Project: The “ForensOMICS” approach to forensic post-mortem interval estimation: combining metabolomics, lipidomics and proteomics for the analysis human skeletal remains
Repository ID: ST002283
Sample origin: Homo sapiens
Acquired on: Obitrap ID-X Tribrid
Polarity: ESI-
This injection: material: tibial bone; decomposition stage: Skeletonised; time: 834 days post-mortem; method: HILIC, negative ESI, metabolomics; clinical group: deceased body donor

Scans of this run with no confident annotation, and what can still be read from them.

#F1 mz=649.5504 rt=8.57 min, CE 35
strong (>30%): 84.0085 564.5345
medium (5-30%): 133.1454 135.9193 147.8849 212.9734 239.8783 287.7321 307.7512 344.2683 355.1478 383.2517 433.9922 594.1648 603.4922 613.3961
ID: No formula scored well. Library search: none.

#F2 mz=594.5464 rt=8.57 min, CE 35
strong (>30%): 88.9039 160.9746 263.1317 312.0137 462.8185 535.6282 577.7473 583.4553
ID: Likely inorganic or metal-containing ion.

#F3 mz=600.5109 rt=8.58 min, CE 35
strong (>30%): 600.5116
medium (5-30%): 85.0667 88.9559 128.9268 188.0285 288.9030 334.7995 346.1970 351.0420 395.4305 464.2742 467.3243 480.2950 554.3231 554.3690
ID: Tentative composition C36H71ClNO3-. This ion alone may not settle the call.

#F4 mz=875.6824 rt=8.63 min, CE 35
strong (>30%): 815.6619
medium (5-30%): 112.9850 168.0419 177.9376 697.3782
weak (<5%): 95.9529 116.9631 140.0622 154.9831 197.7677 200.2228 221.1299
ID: A weak lead: SM 42:1;O3, C47H95N2O7P, [M+HCOO]-.
Peak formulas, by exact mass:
815.6619 = C46H92N2O7P- (loss of C2H4O2)
168.0419 = C4H11NO4P-

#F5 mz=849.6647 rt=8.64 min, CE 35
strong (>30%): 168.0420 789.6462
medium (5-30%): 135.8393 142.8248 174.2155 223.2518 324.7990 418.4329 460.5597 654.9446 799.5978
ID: Tentative composition C46H94N2O9P-. A better scan would help confirm this. Much of the strong signal is not assigned to this ion.

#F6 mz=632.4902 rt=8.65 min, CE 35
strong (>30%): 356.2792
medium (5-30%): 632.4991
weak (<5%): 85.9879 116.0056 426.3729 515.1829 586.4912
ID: Tentative formulas, best first: C38H66NO6- (score 0.65, explains 87%). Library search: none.

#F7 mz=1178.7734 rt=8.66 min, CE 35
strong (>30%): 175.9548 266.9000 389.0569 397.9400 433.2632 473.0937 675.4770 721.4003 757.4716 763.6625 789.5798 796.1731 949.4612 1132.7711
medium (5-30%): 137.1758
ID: Ion C61H112NO20-, likely [M+HCOO]- of C60H111NO18; structure open. A better scan would help confirm this.
Peak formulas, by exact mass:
1132.7711 = C60H110NO18- (loss of CH2O2)
789.5798 = C47H81O9-
763.6625 = C44H91O9-
757.4716 = C40H69O13-
721.4003 = C35H61O15-
675.4770 = C40H67O8-
Candidates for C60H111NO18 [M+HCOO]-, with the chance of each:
CCCCCCCCC=CCCCCCCCCCCCCCC(=O)NC(COC1OC(CO)C(OC2OC(CO)C(OC3OC(CO)C(O)C(O)C3O)C(O)C2O)C(O)C1O)C(O)C=CCCCCCCCCCCCCC, p=0.10
CCCCCCCC=CCCCCCCCC(=O)NC(COC1OC(CO)C(OC2OC(CO)C(OC3OC(CO)C(O)C(O)C3O)C(O)C2O)C(O)C1O)C(O)C=CCCCCCCCCCCCCCCCCCCCC, p=0.05
CCCCCCCCCC=CCCCCCCCC(=O)NC(COC1OC(CO)C(OC2OC(CO)C(OC3OC(CO)C(O)C(O)C3O)C(O)C2O)C(O)C1O)C(O)C=CCCCCCCCCCCCCCCCCCC, p=0.04
CCCCCCCCC=CCCCCCCCC(=O)NC(COC1OC(CO)C(OC2OC(CO)C(OC3OC(CO)C(O)C(O)C3O)C(O)C2O)C(O)C1O)C(O)C=CCCCCCCCCCCCCCCCCCCC, p=0.04
CCCCCCCCC=CCCCCCCCCCC(=O)NC(COC1OC(CO)C(OC2OC(CO)C(OC3OC(CO)C(O)C(O)C3O)C(O)C2O)C(O)C1O)C(O)C=CCCCCCCCCCCCCCCCCC, p=0.03
other, p=0.74

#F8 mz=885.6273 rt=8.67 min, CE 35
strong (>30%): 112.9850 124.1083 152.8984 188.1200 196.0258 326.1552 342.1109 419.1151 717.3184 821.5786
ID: Tentative composition C46H91N2NaO10P-. This ion alone may not settle the call.
Peak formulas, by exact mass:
196.0258 = C8H6NO5-
112.9850 = C2H2NaO4-

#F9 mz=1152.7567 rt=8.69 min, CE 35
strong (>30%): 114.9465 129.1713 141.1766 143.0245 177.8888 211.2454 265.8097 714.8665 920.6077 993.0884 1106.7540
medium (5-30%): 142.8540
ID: Ion formula C59H110NO20-; adduct and structure open. A better scan would help confirm this. Much of the strong signal is not assigned to this ion.

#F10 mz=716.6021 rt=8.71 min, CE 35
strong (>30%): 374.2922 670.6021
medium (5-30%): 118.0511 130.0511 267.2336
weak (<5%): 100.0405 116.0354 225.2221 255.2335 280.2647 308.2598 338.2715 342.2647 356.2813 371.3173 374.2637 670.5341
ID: Tentative composition C41H82NO8-.
Peak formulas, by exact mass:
670.6021 = C40H80NO6- (loss of CH2O2)
374.2922 = C20H40NO5-
267.2336 = C17H31O2-
130.0511 = C5H8NO3-
118.0511 = C4H8NO3-

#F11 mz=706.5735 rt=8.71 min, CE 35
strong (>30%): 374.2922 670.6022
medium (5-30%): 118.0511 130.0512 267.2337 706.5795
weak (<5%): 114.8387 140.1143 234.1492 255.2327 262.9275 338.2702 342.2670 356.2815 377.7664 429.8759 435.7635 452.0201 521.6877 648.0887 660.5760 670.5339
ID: A weak lead: Cer 40:0;O5, C40H81NO6, [M+Cl]-. This ion alone may not settle the call.
Peak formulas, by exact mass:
706.5795 = C40H81ClNO6- precursor
670.6022 = C40H80NO6- (loss of HCl)
374.2922 = C20H40NO5-
267.2337 = C17H31O2-
130.0512 = C5H8NO3-
118.0511 = C4H8NO3-

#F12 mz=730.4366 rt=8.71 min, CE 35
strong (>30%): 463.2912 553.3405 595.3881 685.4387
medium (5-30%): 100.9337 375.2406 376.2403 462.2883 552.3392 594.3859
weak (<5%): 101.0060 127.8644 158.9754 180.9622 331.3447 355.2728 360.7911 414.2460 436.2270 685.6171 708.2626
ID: Tentative formulas, best first: C37H64NO13- (score 0.50, explains 77%). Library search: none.

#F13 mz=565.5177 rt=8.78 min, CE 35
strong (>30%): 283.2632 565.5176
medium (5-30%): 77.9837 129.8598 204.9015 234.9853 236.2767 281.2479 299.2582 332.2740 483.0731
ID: Tentatively CCCCCCCCCCCCCCCCCC(=O)OC(CCCCC)CCCCCCCCCCCC(=O)O or a related isomer (C36H70O4, [M-H]-).
Peak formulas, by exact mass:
565.5176 = C36H69O4- precursor
299.2582 = C18H35O3-
283.2632 = C18H35O2-
281.2479 = C18H33O2-

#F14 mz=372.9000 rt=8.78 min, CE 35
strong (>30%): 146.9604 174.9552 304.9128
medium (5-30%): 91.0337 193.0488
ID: Likely inorganic or metal-containing ion.

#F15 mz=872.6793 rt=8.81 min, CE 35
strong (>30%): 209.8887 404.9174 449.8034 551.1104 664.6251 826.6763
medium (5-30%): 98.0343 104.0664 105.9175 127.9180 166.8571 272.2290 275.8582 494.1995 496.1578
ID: Tentative composition C49H94NO11-. A better scan would help confirm this. Much of the strong signal is not assigned to this ion.

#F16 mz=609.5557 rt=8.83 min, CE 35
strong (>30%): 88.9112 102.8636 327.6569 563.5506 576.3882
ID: Tentative composition C37H73N2O4-. Much of the strong signal is not assigned to this ion.

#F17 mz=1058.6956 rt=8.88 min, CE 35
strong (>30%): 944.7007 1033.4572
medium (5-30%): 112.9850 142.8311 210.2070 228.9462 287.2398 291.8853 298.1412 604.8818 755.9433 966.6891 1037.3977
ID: Tentative composition C54H101NNaO17-. This ion alone may not settle the call.
Peak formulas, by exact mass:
287.2398 = C20H31O-
112.9850 = C2H2NaO4-

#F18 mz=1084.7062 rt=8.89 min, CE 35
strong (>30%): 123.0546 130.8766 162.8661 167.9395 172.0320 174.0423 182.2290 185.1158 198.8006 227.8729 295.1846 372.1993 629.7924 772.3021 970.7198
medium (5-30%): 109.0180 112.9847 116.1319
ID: Tentative composition C56H103NNaO17-. This ion alone may not settle the call.

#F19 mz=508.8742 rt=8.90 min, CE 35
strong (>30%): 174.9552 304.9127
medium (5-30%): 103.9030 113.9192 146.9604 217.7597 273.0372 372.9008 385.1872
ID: Likely inorganic or metal-containing ion. The spectrum may be mixed.
